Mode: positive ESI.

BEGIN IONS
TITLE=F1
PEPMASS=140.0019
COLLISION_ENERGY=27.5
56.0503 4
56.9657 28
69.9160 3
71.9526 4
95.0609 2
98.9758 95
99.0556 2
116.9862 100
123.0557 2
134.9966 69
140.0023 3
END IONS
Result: Reads as inorganic or metal-containing ion. Estimated probability 0.80.

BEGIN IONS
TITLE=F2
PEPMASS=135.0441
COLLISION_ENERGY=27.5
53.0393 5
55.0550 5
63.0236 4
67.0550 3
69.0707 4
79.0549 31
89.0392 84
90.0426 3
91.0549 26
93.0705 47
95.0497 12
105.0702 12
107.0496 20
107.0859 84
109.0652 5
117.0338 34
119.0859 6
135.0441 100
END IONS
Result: Losses from the precursor: H2O to 117.0338, CO to 107.0496, CO2 to 91.0549, CH2O2 to 89.0392. C8H7O2+; most likely C8H6O2 as [M+H]+. No structure assigned. Estimated probability 0.82.
Structure candidates for C8H6O2 [M+H]+, most likely first: Phthalide, O=C1OCc2ccccc21 5% | cycloocta-2,5,7-triene-1,4-dione, O=c1ccccc(=O)cc1 5% | 4H-1-benzofuran-2-one, O=C1C=C2CC=CC=C2O1 4% | Phthalaldehyde, O=Cc1ccccc1C=O 3% | not listed 83%

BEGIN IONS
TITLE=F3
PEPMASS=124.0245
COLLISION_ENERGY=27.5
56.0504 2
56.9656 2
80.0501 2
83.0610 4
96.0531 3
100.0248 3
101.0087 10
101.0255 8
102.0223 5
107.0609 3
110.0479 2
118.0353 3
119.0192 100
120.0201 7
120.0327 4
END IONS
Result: Likely magnesium adduct ion: MgC4H6NO2+. Estimated probability 0.91.

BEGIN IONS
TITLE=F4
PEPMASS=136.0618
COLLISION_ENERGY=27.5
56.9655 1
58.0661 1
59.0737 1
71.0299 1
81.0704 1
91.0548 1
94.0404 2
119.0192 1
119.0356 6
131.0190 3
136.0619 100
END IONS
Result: Losses from the precursor: NH3 to 119.0356. Ion formula probably C5H6N5+. The call may need more than this one scan.

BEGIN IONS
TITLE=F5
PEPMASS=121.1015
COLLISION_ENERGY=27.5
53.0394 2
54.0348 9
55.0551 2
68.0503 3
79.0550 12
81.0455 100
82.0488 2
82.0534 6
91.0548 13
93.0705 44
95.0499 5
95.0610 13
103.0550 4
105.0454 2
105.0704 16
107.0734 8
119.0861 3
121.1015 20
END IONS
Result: Losses from the precursor: C2H4 to 93.0705, C3H6 to 79.0550. Ion formula probably C9H13+.

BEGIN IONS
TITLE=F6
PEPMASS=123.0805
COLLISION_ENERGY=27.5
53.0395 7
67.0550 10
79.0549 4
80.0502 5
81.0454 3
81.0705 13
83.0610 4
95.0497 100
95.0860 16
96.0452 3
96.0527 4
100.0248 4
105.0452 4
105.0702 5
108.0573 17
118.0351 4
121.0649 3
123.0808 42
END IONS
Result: Losses from the precursor: CO to 95.0860, C2H4 to 95.0497, C2H2O to 81.0705. C8H11O+; most likely C8H10O as [M+H]+. No structure assigned. Estimated probability 0.72.

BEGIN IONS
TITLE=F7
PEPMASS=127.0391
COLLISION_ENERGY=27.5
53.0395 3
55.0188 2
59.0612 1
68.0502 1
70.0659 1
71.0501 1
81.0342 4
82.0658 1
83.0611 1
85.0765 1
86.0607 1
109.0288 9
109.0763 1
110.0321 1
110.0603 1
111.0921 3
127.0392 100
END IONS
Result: Losses from the precursor: H2O to 109.0288, CH2O2 to 81.0342, C2H2O3 to 53.0395. By mass alone: 109.0288 C6H5O2+, 81.0342 C5H5O+.

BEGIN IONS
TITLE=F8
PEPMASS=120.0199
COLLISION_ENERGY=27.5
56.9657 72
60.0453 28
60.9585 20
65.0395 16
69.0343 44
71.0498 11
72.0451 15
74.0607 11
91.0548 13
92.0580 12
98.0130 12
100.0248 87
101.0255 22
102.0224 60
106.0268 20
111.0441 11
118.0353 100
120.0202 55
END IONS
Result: By mass alone: 72.0451 C3H6NO+, 71.0498 C4H7O+.

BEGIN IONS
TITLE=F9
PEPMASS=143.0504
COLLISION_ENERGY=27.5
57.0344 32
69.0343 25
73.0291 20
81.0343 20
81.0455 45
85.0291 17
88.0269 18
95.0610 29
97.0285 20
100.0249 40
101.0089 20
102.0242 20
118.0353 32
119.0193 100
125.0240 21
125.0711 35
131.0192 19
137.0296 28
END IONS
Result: By mass alone: 95.0610 C5H7N2+, 81.0455 C4H5N2+.

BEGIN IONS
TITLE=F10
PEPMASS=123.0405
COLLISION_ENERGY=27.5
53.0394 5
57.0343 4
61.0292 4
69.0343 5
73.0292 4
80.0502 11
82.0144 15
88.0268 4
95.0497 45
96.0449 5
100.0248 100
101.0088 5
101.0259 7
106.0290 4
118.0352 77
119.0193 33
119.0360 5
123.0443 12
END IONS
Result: Likely magnesium adduct ion: MgC4H7N2O+. Estimated probability 0.82.

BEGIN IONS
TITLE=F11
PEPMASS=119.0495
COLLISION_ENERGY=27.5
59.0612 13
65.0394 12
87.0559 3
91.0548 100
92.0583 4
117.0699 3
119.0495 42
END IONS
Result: Losses from the precursor: CO to 91.0548. By mass alone: 91.0548 C7H7+. Commonly read as 91.0548 (benzyl or tropylium), though other structures fit. Candidate ion formulas, none certain: C8H7O+ (35% of fragment height).

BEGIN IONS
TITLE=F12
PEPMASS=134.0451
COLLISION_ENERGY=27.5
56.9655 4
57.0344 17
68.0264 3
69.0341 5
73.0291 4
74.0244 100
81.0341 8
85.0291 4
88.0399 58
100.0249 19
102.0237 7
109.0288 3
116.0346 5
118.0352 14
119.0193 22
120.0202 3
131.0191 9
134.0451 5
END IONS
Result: Losses from the precursor: CH2O2 to 88.0399, C2H4O2 to 74.0244. Tentatively Aspartic acid, NC(CC(=O)O)C(=O)O (C4H7NO4, [M+H]+). Estimated probability 0.64.
Structure candidates for C4H7NO4 [M+H]+, most likely first: Aspartic acid, NC(CC(=O)O)C(=O)O 64% | not listed 36%

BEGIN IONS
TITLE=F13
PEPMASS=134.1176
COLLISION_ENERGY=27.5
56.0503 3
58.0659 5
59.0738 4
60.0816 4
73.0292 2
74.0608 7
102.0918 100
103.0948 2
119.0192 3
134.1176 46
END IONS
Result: Losses from the precursor: CH4O to 102.0918. Ion formula probably C6H16NO2+. Estimated probability 0.74.

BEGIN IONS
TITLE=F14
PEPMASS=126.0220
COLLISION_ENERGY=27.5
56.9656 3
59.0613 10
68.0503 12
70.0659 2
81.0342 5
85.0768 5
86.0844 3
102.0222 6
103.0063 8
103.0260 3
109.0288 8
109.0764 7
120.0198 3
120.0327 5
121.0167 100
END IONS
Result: Likely calcium adduct ion: CaC4H8NO+. Estimated probability 0.69.

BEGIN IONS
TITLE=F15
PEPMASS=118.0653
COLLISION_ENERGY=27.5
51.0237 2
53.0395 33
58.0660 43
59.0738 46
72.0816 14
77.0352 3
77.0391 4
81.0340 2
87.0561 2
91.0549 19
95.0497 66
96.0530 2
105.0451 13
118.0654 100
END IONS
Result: Losses from the precursor: HCN to 91.0549. Composition C8H8N+; not identified further.

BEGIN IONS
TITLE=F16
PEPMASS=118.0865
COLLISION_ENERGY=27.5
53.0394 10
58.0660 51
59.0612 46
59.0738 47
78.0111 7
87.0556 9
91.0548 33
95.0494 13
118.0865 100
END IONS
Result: Losses from the precursor: C2H4O2 to 58.0660. Composition C5H12NO2+; not identified further.

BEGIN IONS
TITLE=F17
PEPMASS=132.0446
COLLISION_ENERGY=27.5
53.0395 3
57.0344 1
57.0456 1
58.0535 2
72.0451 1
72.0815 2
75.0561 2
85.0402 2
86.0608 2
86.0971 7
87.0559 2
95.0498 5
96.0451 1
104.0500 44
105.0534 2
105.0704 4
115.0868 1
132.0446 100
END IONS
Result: Losses from the precursor: CO to 104.0500. Ion formula probably C8H6NO+. The call may need more than this one scan. Estimated probability 0.82.

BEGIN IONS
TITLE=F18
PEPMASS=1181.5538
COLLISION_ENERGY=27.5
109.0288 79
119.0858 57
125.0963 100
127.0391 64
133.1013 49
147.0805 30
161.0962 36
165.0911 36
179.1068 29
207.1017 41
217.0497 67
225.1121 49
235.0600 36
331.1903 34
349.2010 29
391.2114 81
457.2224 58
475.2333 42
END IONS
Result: Ion formula probably C62H85O22+. Estimated probability 0.60.

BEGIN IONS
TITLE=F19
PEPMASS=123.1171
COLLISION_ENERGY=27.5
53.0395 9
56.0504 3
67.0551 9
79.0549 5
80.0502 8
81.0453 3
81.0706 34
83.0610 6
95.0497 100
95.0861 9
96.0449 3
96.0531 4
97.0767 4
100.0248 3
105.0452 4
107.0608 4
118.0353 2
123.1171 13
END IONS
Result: Losses from the precursor: C3H6 to 81.0706. Composition C9H15+; not identified further. Much of the strong signal is not assigned to this ion.

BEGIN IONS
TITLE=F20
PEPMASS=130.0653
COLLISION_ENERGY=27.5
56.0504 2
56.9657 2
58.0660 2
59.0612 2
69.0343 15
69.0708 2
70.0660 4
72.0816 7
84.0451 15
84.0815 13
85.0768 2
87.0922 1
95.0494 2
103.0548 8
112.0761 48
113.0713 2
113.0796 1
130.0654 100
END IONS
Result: Losses from the precursor: HCN to 103.0548. Ion formula probably C9H8N+. The call may need more than this one scan.

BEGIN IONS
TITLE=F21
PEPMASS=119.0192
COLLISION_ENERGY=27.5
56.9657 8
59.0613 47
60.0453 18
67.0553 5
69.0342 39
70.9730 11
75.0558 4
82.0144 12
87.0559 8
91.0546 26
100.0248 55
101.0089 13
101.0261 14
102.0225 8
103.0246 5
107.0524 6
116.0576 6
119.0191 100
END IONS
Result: Losses from the precursor: H2O to 101.0089.

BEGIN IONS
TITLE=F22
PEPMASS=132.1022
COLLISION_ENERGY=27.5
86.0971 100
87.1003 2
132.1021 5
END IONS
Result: Losses from the precursor: CH2O2 to 86.0971. Tentatively Leucine, CC(C)CC(N)C(=O)O or a related isomer (C6H13NO2, [M+H]+). Estimated probability 0.56.
Structure candidates for C6H13NO2 [M+H]+, most likely first: Leucine, CC(C)CC(N)C(=O)O 56% | Isoleucine, CCC(C)C(N)C(=O)O 8% | not listed 36%

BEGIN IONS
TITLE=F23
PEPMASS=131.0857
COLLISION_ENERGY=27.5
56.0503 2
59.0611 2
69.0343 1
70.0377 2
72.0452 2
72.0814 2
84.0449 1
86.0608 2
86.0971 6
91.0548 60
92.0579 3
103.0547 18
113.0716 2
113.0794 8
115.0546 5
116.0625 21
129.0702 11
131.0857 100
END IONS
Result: Losses from the precursor: C2H4 to 103.0547. By mass alone: 129.0702 C10H9+, 115.0546 C9H7+, 103.0547 C8H7+, 91.0548 C7H7+. Commonly read as 91.0548 (benzyl or tropylium), though other structures fit.

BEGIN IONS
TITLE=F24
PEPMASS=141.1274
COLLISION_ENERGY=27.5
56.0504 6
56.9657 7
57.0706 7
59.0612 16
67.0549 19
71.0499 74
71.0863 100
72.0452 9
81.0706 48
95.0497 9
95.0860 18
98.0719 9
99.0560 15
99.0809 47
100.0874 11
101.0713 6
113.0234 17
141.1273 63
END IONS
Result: Losses from the precursor: C3H6 to 99.0809, C2H6O to 95.0860. C9H17O+; most likely C9H16O as [M+H]+. No structure assigned. Estimated probability 0.71.
Structure candidates for C9H16O [M+H]+, most likely first: 1-Nonen-4-one, C=CCC(=O)CCCCC 12% | not listed 88%

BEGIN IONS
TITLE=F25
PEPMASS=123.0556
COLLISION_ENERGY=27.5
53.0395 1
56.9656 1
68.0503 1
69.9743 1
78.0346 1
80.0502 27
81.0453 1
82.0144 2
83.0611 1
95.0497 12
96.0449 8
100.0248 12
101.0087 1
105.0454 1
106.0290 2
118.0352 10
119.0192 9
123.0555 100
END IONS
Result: Losses from the precursor: HCN to 96.0449, HNCO to 80.0502. [M+H]+ of C6H6N2O, probably Nicotinamide, NC(=O)c1cccnc1.

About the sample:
Organism listed for the study: Solidago canadensis
Instrument: Q Exactive
Dataset: Reference metabolome of Solidago canadensis, several tissues, redundant spectra removed
